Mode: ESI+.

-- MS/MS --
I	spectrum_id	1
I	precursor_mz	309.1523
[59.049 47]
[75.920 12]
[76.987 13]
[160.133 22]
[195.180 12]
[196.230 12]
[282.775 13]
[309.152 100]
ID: Ion formula probably C12H22N4NaO4+. This ion alone may not settle the call. The spectrum may be mixed. Eluted at 10.3 min. CE 35.
Peak assignments: 59.049: C3H7O+ | 76.987: CHO4+ | 160.133: C8H18NO2+ loss of C4H4N3NaO2 | 309.152: C12H22N4NaO4+ (precursor)

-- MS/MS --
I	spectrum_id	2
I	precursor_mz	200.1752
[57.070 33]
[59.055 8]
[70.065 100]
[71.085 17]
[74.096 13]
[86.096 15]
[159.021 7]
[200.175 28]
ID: C10H22N3O+; most likely C10H21N3O as [M+H]+. No structure assigned. Likely class: Carboxylic acids and derivatives. The spectrum may be mixed. Eluted at 10.5 min. CE 35.
Possible structures for C10H21N3O [M+H]+ (probability): 0.20 N-(5-aminopentyl)pyrrolidine-2-carboxamide, NCCCCCNC(=O)C1CCCN1 (in silico) | 0.80 something else
Peak assignments: 57.070: C4H9+ loss of C6H13N3O | 70.065: C4H8N+ loss of C6H14N2O | 71.085: C5H11+ loss of C5H11N3O | 74.096: C4H12N+ loss of C6H10N2O | 86.096: C5H12N+ loss of C5H10N2O | 200.175: C10H22N3O+ (precursor)

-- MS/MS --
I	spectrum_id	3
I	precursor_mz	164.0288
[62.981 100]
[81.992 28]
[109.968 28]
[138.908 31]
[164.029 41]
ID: Likely inorganic or metal-containing ion. Eluted at 10.4 min. CE 35.

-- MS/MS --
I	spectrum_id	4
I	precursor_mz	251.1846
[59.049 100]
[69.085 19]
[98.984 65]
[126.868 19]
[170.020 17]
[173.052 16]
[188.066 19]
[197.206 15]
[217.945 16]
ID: Ion formula probably C12H27O5+. A better scan would help confirm this. Much of the strong signal is not assigned to this ion. Eluted at 10.4 min. CE 35.

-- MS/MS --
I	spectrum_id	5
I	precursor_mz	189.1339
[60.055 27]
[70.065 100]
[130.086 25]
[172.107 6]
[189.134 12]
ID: [M+H]+ of C7H16N4O2; probably Arginine methyl ester, COC(=O)C(N)CCCN=C(N)N or a near isomer. Likely class: Carboxylic acids and derivatives. Eluted at 10.2 min. CE 35.
Peak assignments: 70.065: C4H8N+ loss of C3H9N3O2 | 130.086: C6H12NO2+ loss of CH5N3 | 172.107: C7H14N3O2+ loss of NH3 | 189.134: C7H17N4O2+ (precursor)

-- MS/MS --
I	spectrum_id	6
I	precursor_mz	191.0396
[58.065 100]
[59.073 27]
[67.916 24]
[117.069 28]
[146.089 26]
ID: Formula: undetermined. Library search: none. Eluted at 10.3 min. CE 35.

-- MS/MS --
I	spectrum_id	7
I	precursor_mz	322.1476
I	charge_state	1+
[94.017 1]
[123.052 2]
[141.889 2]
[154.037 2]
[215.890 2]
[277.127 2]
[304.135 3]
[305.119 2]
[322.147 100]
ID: Ion formula probably C12H21N5NaO4+. A better scan would help confirm this. Eluted at 10.4 min. CE 35.

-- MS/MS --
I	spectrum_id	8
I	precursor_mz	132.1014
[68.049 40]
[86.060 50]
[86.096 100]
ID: Tentatively Leucine, CC(C)CC(N)C(=O)O or a related isomer (C6H13NO2, [M+H]+). Likely class: Carboxylic acids and derivatives. Eluted at 10.3 min. CE 35.
Possible structures for C6H13NO2 [M+H]+ (probability): 0.58 Leucine, CC(C)CC(N)C(=O)O | 0.04 Isoleucine, CCC(C)C(N)C(=O)O | 0.38 something else
Peak assignments: 68.049: C4H6N+ loss of C2H8O2 | 86.060: C4H8NO+ loss of C2H6O | 86.096: C5H12N+ loss of CH2O2

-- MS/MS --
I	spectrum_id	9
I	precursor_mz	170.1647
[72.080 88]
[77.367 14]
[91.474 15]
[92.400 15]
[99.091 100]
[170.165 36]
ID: The ion is C9H20N3+. Eluted at 10.3 min. CE 35.
Peak assignments: 72.080: C4H10N+ loss of C5H10N2 | 99.091: C5H11N2+ loss of C4H9N | 170.165: C9H20N3+ (precursor)

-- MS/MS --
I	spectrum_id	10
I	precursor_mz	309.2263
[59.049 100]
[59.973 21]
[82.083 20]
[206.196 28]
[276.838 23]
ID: Tentatively PPG (5), CC(O)COC(C)COC(C)COC(C)COC(C)CO (C15H32O6, [M+H]+). A better scan would help confirm this. The spectrum may be mixed. Eluted at 10.2 min. CE 35.
Possible structures for C15H32O6 [M+H]+ (probability): 0.60 PPG (5), CC(O)COC(C)COC(C)COC(C)COC(C)CO | 0.40 something else
Peak assignments: 59.049: C3H7O+

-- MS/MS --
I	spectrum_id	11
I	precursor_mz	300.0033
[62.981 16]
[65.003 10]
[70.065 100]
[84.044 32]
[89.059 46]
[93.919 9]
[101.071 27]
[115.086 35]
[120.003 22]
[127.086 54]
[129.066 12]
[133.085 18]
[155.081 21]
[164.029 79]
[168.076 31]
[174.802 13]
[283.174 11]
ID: Formula: undetermined. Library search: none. The spectrum may be mixed. Eluted at 10.3 min. CE 35.

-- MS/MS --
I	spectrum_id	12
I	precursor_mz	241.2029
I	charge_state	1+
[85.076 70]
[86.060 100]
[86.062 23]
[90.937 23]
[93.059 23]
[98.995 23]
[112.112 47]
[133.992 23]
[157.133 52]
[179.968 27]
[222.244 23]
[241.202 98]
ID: Formula: undetermined. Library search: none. Eluted at 10.4 min. CE 35.

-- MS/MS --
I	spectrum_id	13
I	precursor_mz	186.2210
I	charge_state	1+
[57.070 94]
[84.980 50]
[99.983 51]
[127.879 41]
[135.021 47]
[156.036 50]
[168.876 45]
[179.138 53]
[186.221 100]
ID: Ion formula probably C12H28N+. Much of the strong signal is not assigned to this ion. Eluted at 10.2 min. CE 35.

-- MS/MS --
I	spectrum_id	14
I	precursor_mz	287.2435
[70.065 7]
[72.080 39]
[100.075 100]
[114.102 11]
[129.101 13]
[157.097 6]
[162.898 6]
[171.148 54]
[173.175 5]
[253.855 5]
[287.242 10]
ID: Tentatively N1,N12-Diacetylspermine, CC(=O)NCCCNCCCCNCCCNC(C)=O (C14H30N4O2, [M+H]+). Likely class: Carboximidic acids and derivatives. Eluted at 10.4 min. CE 35.
Possible structures for C14H30N4O2 [M+H]+ (probability): 0.70 N1,N12-Diacetylspermine, CC(=O)NCCCNCCCCNCCCNC(C)=O | 0.30 something else
Peak assignments: 70.065: C4H8N+ | 72.080: C4H10N+ | 100.075: C5H10NO+ loss of C9H21N3O | 114.102: C5H12N3+ loss of C9H19NO2 | 129.101: C6H13N2O+ loss of C8H18N2O | 157.097: C7H13N2O2+ loss of C7H18N2 | 171.148: C9H19N2O+ loss of C5H12N2O | 173.175: C8H21N4+ loss of C6H10O2 | 287.242: C14H31N4O2+ (precursor)

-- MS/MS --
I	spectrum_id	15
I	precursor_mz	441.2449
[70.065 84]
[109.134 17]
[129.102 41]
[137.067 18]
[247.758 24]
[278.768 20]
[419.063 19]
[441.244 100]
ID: Formula: undetermined. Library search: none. Eluted at 10.3 min. CE 35.

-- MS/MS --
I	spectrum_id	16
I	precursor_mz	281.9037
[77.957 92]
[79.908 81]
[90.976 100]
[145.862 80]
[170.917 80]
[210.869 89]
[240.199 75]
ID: Likely inorganic or metal-containing ion. Eluted at 10.2 min. CE 35.

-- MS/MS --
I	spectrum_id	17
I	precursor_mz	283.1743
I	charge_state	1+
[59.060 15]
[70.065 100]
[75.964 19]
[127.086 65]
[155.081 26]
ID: Formula: undetermined. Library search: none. Eluted at 10.1 min. CE 35.

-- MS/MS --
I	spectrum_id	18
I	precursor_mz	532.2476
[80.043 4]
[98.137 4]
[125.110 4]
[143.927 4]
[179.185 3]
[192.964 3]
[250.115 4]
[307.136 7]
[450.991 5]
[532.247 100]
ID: Ion formula probably C22H35N7NaO7+. This ion alone may not settle the call. Eluted at 10.4 min. CE 35.

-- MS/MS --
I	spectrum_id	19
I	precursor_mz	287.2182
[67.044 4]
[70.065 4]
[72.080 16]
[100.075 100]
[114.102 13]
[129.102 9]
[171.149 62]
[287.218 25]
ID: C12H27N6O2+; most likely C12H26N6O2 as [M+H]+. No structure assigned. Likely class: Carboxylic acids and derivatives. A better scan would help confirm this. The spectrum may be mixed. Eluted at 10.4 min. CE 35.
Possible structures for C12H26N6O2 [M+H]+ (probability): 0.14 CC(C)C(NC(=O)CN)C(=O)NCCCCN=C(N)N (in silico) | 0.86 something else
Peak assignments: 70.065: C4H8N+ | 72.080: C4H10N+ | 100.075: C5H10NO+ loss of C7H17N5O | 114.102: C5H12N3+ loss of C7H15N3O2 | 129.102: C6H13N2O+ loss of C6H14N4O | 171.149: C9H19N2O+ loss of C3H8N4O | 287.218: C12H27N6O2+ (precursor)

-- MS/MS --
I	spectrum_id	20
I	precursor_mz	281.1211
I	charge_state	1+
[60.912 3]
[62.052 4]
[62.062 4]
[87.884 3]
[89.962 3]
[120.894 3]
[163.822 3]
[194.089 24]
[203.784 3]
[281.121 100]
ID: Ion formula probably C10H18N4NaO4+. A better scan would help confirm this. Eluted at 10.3 min. CE 35.

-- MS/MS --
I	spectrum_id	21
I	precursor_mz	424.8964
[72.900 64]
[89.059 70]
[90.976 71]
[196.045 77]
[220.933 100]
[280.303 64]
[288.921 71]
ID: Likely inorganic or metal-containing ion. A better scan would help confirm this. The spectrum may be mixed. Eluted at 10.3 min. CE 35.

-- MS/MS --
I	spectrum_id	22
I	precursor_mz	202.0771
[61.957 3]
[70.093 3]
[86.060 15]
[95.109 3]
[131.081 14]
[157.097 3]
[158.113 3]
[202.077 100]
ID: Formula: undetermined. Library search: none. Eluted at 10.2 min. CE 35.

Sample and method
Source: Homo sapiens
Acquired on: Obitrap ID-X Tribrid
Study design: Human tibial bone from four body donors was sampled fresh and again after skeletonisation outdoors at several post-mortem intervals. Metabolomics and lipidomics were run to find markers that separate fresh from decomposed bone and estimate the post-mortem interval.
Time: 2-10 days (fresh, pre-placement)
Material: tibial bone
Clinical group: deceased body donor
Method: HILIC, positive ESI, metabolomics
Decomposition stage: Fresh
Title: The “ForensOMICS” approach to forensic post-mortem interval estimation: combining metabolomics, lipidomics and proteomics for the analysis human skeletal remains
